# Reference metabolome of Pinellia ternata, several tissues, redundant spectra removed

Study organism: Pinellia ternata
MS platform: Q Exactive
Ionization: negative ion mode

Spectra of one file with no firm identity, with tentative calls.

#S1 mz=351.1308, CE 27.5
59.014: 46 = C2H3O2-
71.014: 11 = C3H3O2-
73.041: 51 = C2H5N2O-
74.025: 36 = C2H4NO2-
78.959: 5
85.041: 8 = C3H5N2O-
87.056: 16 = C3H7N2O-
89.025: 5 = C3H5O3-
101.025: 6 = C4H5O3-
113.024: 4 = C5H5O3-
113.036: 19 = C4H5N2O2-
115.004: 4 = C4H3O4-
119.050: 13 = C8H7O-
123.045: 16 = C7H7O2-
130.062: 16 = C4H8N3O2-
131.046: 6 = C4H7N2O3-
142.999: 5 = C5H3O5-
144.078: 41 = C5H10N3O2-
153.056: 43 = C8H9O3- loss of C7H10N4O3
158.061: 13 = C10H8NO- loss of C5H11N3O5
159.030: 6 = C6H7O5- loss of C9H12N4O
161.045: 5 = C6H9O5- loss of C9H10N4O
170.057: 9 = C6H8N3O3- loss of C9H11NO3
176.071: 16 = C10H10NO2- loss of C5H9N3O4
177.019: 5 = C9H5O4- loss of C6H14N4O2
192.958: 9
201.100: 15 = C7H13N4O3- loss of C8H6O3
202.051: 25 = C11H8NO3- loss of C4H11N3O3
208.994: 5
237.088: 6 = C11H13N2O4- loss of C4H6N2O2
245.089: 4 = C8H13N4O5- loss of C7H6O
276.098: 7
291.108: 7
307.141: 6 = C14H19N4O4- loss of CO2
315.109: 11 = C15H15N4O4- loss of 2 H2O
351.130: 100 = C15H19N4O6- (precursor)
-> Ion formula probably C15H19N4O6-. Estimated probability 0.83.

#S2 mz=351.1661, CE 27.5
59.014: 100 = C2H3O2-
61.988: 17
71.014: 7 = C3H3O2-
79.943: 1
85.030: 2
89.025: 5 = C3H5O3-
93.034: 2
98.912: 1
101.024: 6 = C4H5O3-
113.024: 3
116.072: 2
133.030: 4 = C8H5O2-
143.145: 1
153.008: 2
153.020: 4 = C7H5O4- loss of C8H22O5
161.046: 4 = C6H9O5- loss of C9H18O4
166.182: 1
173.046: 2
177.020: 2
291.145: 5 = C13H23O7- loss of C2H4O2
316.068: 2
316.105: 2
351.166: 5 = C15H27O9- (precursor)
-> Ion formula probably C15H27O9-. Estimated probability 0.78.

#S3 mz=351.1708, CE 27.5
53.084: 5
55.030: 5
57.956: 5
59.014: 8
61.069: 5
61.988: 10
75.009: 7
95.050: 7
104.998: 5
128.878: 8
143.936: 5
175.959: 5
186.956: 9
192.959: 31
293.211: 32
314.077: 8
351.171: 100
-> Small ions: 95.050 C6H7O-, 75.009 C2H3O3-, 59.014 C2H3O2-, 55.030 C2H3N2-.

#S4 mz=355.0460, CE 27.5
59.014: 4
61.988: 2
62.885: 1
71.014: 1
77.040: 4 = C6H5-
89.025: 1
95.050: 6
105.035: 19 = C7H5O-
123.045: 2
132.022: 2
133.030: 100 = C8H5O2-
134.038: 12 = C8H6O2-•
149.061: 3
160.017: 9
164.047: 1
175.040: 14 = C10H7O3- loss of C8H4O5
177.019: 35 = C9H5O4- loss of C9H6O4
178.026: 6
193.051: 17
207.064: 1
211.075: 1
217.051: 4
239.071: 4
267.066: 5 = C16H11O4- loss of C2O4
268.068: 1
-> Ion formula probably C18H11O8-. Estimated probability 0.89.

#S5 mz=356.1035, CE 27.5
59.014: 13 = C2H3O2-
88.041: 1
107.037: 2
134.047: 100 = C5H4N5- deprotonated adenine
206.093: 1
220.842: 1
227.874: 1
296.083: 3
343.974: 2
-> [M+CH3COO]- of C11H15N5O3S, probably 5'-methylthioadenosine, CSCC1OC(n2cnc3c(N)ncnc32)C(O)C1O. Estimated probability 0.81.
Ranked candidates for C11H15N5O3S [M+CH3COO]-: 5'-methylthioadenosine, CSCC1OC(n2cnc3c(N)ncnc32)C(O)C1O (81%) | not listed (19%)

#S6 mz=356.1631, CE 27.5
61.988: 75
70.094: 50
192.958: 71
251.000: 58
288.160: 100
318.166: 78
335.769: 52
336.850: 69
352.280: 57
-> Ion formula probably C18H27ClNO4-. Some main peaks are unassigned, so the spectrum may be mixed.

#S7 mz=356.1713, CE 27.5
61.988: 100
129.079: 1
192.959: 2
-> Ion formula probably C17H26NO7-. Estimated probability 0.89.

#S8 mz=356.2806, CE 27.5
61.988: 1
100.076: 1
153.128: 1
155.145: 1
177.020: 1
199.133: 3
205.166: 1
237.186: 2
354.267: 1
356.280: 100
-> Ion formula probably C20H38NO4-.

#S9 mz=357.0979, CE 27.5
91.019: 5
93.035: 7 = C6H5O-
96.993: 6 = C4HO3-
98.025: 3
108.022: 3 = C6H4O2-•
119.050: 12 = C8H7O-
123.045: 9 = C7H7O2-
130.062: 3
130.087: 7
131.050: 3 = C9H7O-
133.030: 4 = C8H5O2-
134.037: 16 = C8H6O2-•
138.092: 3
143.050: 11 = C10H7O-
145.029: 3 = C9H5O2-
146.037: 6 = C9H6O2-•
147.045: 3 = C9H7O2-
158.037: 4 = C10H6O2-•
159.045: 9 = C10H7O2- loss of C9H10O5
161.060: 3 = C10H9O2- loss of C9H8O5
163.040: 9 = C9H7O3- loss of C10H10O4
193.050: 5 = C10H9O4- loss of C9H8O3
226.064: 3 = C14H10O3-•
241.087: 3 = C15H13O3- loss of C4H4O4
251.071: 20 = C16H11O3- loss of C3H6O4
252.079: 9 = C16H12O3-•
253.087: 7 = C16H13O3- loss of C3H4O4
254.094: 3 = C16H14O3-•
279.066: 6 = C17H11O4- loss of C2H6O3
280.074: 15 = C17H12O4-•
295.097: 11 = C18H15O4- loss of CH2O3
313.109: 3 = C18H17O5- loss of CO2
323.161: 9
339.087: 5 = C19H15O6- loss of H2O
340.187: 4
357.098: 100 = C19H17O7- (precursor)
-> Tentatively COc1cc(C2C(C(=O)O)C(c3ccc(O)cc3)C2C(=O)O)ccc1O or a related isomer (C19H18O7, [M-H]-). Estimated probability 0.50.
Ranked candidates for C19H18O7 [M-H]-: COc1cc(C2C(C(=O)O)C(c3ccc(O)cc3)C2C(=O)O)ccc1O (28%) | COc1cc(C2C(C(=O)O)C(C(=O)O)C2c2ccc(O)cc2)ccc1O (19%) | not listed (53%)

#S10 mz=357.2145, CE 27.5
58.030: 2
59.014: 2
73.041: 5 = C2H5N2O-
74.025: 3
82.066: 5 = C5H8N-
96.009: 5 = C4H2NO2-
98.025: 8 = C4H4NO2-
109.017: 5
113.036: 9 = C4H5N2O2-
129.104: 6 = C6H13N2O-
130.087: 94 = C6H12NO2-
131.091: 2
138.092: 4
139.088: 3
140.072: 10 = C7H10NO2-
143.119: 5 = C7H15N2O-
165.103: 3
166.087: 8 = C9H12NO2- loss of C7H17N3O3
167.083: 9 = C8H11N2O2- loss of C8H18N2O3
182.130: 2
197.166: 3
199.182: 20 = C11H23N2O- loss of C5H6N2O4
209.094: 8 = C10H13N2O3- loss of C6H16N2O2
210.078: 4
225.161: 3
226.120: 8 = C10H16N3O3- loss of C6H13NO2
235.183: 3
243.171: 10 = C12H23N2O3- loss of C4H6N2O2
254.188: 3
256.203: 4 = C13H26N3O2- loss of C3H3NO3
279.170: 2
297.041: 4
298.048: 3
323.161: 22
340.188: 24 = C16H26N3O5- loss of NH3
357.214: 100 = C16H29N4O5- (precursor)
-> C16H29N4O5-; most likely C16H30N4O5 as [M-H]-. No structure assigned. Class: Polypeptides. Estimated probability 0.96.
Ranked candidates for C16H30N4O5 [M-H]-: Asn-Ile-Ile, CCC(C)C(NC(=O)C(NC(=O)C(N)CC(N)=O)C(C)CC)C(=O)O (6%) | Asn-Leu-Leu, CC(C)CC(NC(=O)C(CC(C)C)NC(=O)C(N)CC(N)=O)C(=O)O (6%) | Asn-Ile-Leu, CCC(C)C(NC(=O)C(N)CC(N)=O)C(=O)NC(CC(C)C)C(=O)O (5%) | not listed (83%)

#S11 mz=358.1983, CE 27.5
59.014: 3
70.030: 2
81.022: 3
82.066: 4 = C5H8N-
87.056: 2
96.009: 10 = C4H2NO2-
98.025: 28 = C4H4NO2-
108.082: 8 = C7H10N-
109.017: 3
113.036: 8 = C4H5N2O2-
114.020: 2
130.087: 66 = C6H12NO2-
131.091: 2
138.092: 23 = C8H12NO-
139.087: 5 = C7H11N2O-
140.072: 7 = C7H10NO2-
152.072: 7 = C8H10NO2-
164.095: 2
166.087: 28 = C9H12NO2- loss of C7H16N2O4
168.103: 2
196.062: 5 = C9H10NO4- loss of C7H18N2O2
199.182: 5 = C11H23N2O- loss of C5H5NO5
204.091: 2
209.093: 2
225.161: 8 = C12H21N2O2- loss of C4H7NO4
233.166: 5 = C14H21N2O- loss of C2H7NO5
235.182: 8 = C14H23N2O- loss of C2H5NO5
236.117: 2
243.172: 7 = C12H23N2O3- loss of C4H5NO3
261.161: 9 = C15H21N2O2- loss of CH7NO4
279.172: 8 = C15H23N2O3- loss of CH5NO3
323.161: 100 = C16H23N2O5- loss of H2O + NH3
324.165: 11
340.188: 51 = C16H26N3O5- loss of H2O
341.194: 4
358.197: 17 = C16H28N3O6- (precursor)
-> Tentatively Asp-Ile-Leu, CCC(C)C(NC(=O)C(N)CC(=O)O)C(=O)NC(CC(C)C)C(=O)O or a related isomer (C16H29N3O6, [M-H]-). Class: Polypeptides. Estimated probability 0.51.
Ranked candidates for C16H29N3O6 [M-H]-: Asp-Ile-Leu, CCC(C)C(NC(=O)C(N)CC(=O)O)C(=O)NC(CC(C)C)C(=O)O (8%) | Asp-Ile-Ile, CCC(C)C(NC(=O)C(NC(=O)C(N)CC(=O)O)C(C)CC)C(=O)O (6%) | Asp-Leu-Ile, CCC(C)C(NC(=O)C(CC(C)C)NC(=O)C(N)CC(=O)O)C(=O)O (6%) | not listed (80%)

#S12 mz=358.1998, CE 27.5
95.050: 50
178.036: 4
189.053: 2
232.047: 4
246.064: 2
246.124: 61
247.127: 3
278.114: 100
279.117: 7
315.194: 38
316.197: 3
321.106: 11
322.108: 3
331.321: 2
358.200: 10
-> Mass differences fit HNCO to 315.194. Small ions: 95.050 C6H7O-.

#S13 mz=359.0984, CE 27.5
59.014: 100 = C2H3O2-
71.014: 39 = C3H3O2-
85.029: 9 = C4H5O2-
89.024: 24 = C3H5O3-
95.014: 3
101.024: 20 = C4H5O3-
108.022: 14 = C6H4O2-•
109.030: 28 = C6H5O2-
113.025: 13 = C5H5O3-
115.004: 6 = C4H3O4-
119.035: 10 = C4H7O4-
121.029: 11 = C7H5O2-
123.009: 3
123.045: 4 = C7H7O2-
135.045: 17 = C8H7O2-
137.024: 7 = C7H5O3-
138.033: 4
149.060: 7 = C9H9O2-
153.056: 7 = C8H9O3-
161.046: 5 = C6H9O5- loss of C9H10O5
161.061: 9 = C10H9O2- loss of C5H10O8
179.035: 6 = C9H7O4- loss of C6H12O6
181.015: 4 = C8H5O5- loss of C7H14O5
182.022: 9
196.038: 5
197.045: 42 = C9H9O5- loss of C6H10O5
211.061: 8 = C10H11O5- loss of C5H8O5
239.056: 24 = C11H11O6- loss of C4H8O4
241.051: 4
242.058: 31 = C14H10O4-•
243.066: 18
271.097: 58
272.100: 5
299.079: 5
299.115: 4
359.100: 71 = C15H19O10- (precursor)
-> Tentatively COc1cc(C(=O)OCC2OC(O)C(O)C(O)C2O)cc(OC)c1O or a related isomer (C15H20O10, [M-H]-). Estimated probability 0.60.
Ranked candidates for C15H20O10 [M-H]-: COc1cc(C(=O)OCC2OC(O)C(O)C(O)C2O)cc(OC)c1O (60%) | not listed (40%)

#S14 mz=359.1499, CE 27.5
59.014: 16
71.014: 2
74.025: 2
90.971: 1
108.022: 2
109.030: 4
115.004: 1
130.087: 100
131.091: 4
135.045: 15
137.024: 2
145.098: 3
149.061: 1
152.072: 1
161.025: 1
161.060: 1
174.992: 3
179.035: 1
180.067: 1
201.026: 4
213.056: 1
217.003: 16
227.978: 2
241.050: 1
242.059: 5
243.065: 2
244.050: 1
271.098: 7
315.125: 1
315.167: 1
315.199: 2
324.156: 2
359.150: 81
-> Small ions: 130.087 C6H12NO2-, 59.014 C2H3O2-.

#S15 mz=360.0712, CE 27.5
59.014: 12 = C2H3O2-
71.014: 1
73.029: 1
74.025: 1
78.959: 8 = O3P-
102.056: 1
107.036: 4 = C4H3N4-
108.022: 1
109.030: 2
110.985: 6 = CH4O4P-
123.009: 2
128.035: 4
130.088: 1
134.047: 100 = C5H4N5-
135.044: 1
135.051: 2
136.049: 1
138.032: 2
146.046: 1
161.046: 1
162.055: 1
174.992: 3
180.067: 1
192.991: 1
202.027: 2
202.988: 1
217.003: 9 = C6H6N2O5P- loss of C5H9N3O2
218.006: 2
225.017: 6 = C6H10O7P- loss of C5H5N5
243.062: 2
272.101: 3
301.091: 1
342.121: 1
360.072: 11 = C11H15N5O7P- (precursor)
-> [M-H]- of C11H16N5O7P; best candidate, uncertain: COP(=O)(O)OCC1OC(n2cnc3c(N)ncnc32)C(O)C1O. Class: Purine nucleotides. Estimated probability 0.68.
Ranked candidates for C11H16N5O7P [M-H]-: COP(=O)(O)OCC1OC(n2cnc3c(N)ncnc32)C(O)C1O (68%) | COP(=O)(O)OC1C(CO)OC(n2cnc3c(N)ncnc32)C1O (3%) | not listed (29%)

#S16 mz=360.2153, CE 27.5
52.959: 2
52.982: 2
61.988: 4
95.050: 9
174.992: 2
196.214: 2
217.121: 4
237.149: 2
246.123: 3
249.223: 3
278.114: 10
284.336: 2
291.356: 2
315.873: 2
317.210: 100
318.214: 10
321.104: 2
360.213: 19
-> Mass differences fit HNCO to 317.210. Small ions: 95.050 C6H7O-.
